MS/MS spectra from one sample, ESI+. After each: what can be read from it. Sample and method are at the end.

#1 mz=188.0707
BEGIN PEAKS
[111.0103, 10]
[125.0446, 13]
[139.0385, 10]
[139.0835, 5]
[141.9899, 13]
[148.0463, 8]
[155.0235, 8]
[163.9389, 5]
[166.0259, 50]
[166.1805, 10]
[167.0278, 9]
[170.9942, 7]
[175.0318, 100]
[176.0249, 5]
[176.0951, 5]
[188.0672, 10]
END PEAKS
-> Ion formula probably C9H11NNaO2+. A better scan would help confirm this. Much of the strong signal is not assigned to this ion. Retention time: 36 s.

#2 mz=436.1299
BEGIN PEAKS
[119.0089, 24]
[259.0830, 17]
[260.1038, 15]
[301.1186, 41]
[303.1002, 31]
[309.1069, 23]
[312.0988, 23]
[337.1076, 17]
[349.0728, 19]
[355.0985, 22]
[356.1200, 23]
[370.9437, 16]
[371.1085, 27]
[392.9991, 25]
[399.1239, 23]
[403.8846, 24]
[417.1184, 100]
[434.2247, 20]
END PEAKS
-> Ion formula probably C19H24NaO10+. The selected precursor is its M+1 isotope peak. Confidence 0.82. Retention time: 168 s.

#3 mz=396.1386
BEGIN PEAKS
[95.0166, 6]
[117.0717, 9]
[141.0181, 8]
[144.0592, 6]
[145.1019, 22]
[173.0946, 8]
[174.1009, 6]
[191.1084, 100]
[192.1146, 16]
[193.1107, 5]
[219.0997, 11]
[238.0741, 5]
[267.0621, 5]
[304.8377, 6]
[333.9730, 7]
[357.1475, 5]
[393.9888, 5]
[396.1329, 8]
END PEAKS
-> Ion formula probably C19H23O9+. The selected precursor is its M+1 isotope peak. Confidence 0.72. Retention time: 169 s.

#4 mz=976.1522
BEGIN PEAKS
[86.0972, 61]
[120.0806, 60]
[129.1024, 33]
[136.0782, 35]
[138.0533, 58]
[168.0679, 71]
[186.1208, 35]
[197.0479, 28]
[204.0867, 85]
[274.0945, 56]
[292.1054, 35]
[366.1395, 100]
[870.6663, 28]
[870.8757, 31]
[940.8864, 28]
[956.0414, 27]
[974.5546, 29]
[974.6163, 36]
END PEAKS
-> Small ions: 86.0972 C5H12N+. Possible markers: 86.0972 (leucine or isoleucine immonium). Retention time: 216 s.

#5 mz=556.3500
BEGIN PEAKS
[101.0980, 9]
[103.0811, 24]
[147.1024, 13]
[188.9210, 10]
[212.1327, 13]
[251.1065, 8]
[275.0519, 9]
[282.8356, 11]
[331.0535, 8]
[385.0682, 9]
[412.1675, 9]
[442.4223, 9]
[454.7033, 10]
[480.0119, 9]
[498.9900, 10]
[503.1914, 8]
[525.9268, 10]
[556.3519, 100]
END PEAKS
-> Small ions: 101.0980 C6H13O+. Retention time: 246 s.

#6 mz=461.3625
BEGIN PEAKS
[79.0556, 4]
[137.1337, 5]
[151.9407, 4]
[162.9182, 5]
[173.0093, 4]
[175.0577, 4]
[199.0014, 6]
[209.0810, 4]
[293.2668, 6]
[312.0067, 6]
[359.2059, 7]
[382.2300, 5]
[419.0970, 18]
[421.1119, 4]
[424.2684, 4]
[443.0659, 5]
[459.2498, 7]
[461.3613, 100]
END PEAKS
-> Small ions: 137.1337 C10H17+, 79.0556 C6H7+. Retention time: 349 s.

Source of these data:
Species: Homo sapiens
Instrument: maXis
Study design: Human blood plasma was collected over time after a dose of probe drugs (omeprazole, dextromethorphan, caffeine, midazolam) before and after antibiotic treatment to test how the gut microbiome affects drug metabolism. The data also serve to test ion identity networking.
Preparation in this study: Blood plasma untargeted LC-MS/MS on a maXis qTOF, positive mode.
Method: LC-MS/MS positive mode maXis
Treatment: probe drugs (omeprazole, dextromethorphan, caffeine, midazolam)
Material: blood plasma
Time: 005 min after dosing
Clinical group: before antibiotics
Dataset: INN - Drug Metabolism Blood
